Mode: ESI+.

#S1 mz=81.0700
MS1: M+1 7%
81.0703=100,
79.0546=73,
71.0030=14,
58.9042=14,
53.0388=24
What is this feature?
Composition C6H9+; not identified further. Possibly formed in the source. Eluted at 4.2 min. Energy setting: 35.

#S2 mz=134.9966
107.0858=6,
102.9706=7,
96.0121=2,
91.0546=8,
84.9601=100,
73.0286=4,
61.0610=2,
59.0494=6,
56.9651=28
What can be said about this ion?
Probably not a sample metabolite as such: calcium adduct ion, CaC2H7O4+. Estimated probability 0.78. The spectrum may be mixed. Eluted at 4.2 min. Energy setting: 35.

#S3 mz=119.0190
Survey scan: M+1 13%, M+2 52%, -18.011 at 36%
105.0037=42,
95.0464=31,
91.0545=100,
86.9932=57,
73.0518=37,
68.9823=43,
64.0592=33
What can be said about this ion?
Probably not a sample metabolite as such: magnesium adduct ion, MgC2H7O4+. Estimated probability 0.54. Eluted at 4.2 min. Energy setting: 35.

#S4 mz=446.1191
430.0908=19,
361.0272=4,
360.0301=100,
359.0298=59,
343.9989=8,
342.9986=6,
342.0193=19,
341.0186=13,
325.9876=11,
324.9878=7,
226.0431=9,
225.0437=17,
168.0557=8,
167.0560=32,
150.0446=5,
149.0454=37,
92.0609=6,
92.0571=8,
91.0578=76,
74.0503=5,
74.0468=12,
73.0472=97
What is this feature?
Likely siloxane background ion. Estimated probability 0.95. Eluted at 4.2 min. Energy setting: 35.

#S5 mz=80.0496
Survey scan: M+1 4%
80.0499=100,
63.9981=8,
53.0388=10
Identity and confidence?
Ion formula probably C5H6N+. Estimated probability 0.87. Eluted at 4.2 min. Energy setting: 35.
Fragment ions: 53.0388 C4H5+ loss of HCN; 80.0499 C5H6N+ precursor

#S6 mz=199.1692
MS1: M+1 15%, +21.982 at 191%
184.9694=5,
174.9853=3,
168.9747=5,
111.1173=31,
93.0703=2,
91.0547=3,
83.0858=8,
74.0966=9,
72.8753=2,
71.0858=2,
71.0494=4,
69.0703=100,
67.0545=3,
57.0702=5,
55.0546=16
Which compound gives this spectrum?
Ion C12H23O2+, likely [M+H]+ of C12H22O2; structure open. Estimated probability 0.87. Eluted at 4.2 min. Energy setting: 35.
Fragment ions: 55.0546 C4H7+; 57.0702 C4H9+; 69.0703 C5H9+; 71.0494 C4H7O+; 83.0858 C6H11+; 111.1173 C8H15+ loss of C4H8O2

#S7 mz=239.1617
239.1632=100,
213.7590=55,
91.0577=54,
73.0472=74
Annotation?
Likely siloxane background ion. This scan alone may not settle the call. Estimated probability 0.93. The spectrum may be mixed. Eluted at 4.2 min. Energy setting: 35.

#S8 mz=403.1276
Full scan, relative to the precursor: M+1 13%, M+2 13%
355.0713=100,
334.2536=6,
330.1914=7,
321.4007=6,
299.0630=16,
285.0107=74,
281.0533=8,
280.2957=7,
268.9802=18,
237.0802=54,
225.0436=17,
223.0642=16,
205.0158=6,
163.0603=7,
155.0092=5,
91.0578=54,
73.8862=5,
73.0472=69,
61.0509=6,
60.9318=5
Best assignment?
Likely siloxane background ion. Estimated probability 0.95. Eluted at 4.2 min. Energy setting: 35.

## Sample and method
Organism or sample type: Vibrio cholerae
Mass spectrometer: Thermo Fusion Orbitrap
Material: bacterial cells
Method: rp pos
Strain: N16961 background
Sample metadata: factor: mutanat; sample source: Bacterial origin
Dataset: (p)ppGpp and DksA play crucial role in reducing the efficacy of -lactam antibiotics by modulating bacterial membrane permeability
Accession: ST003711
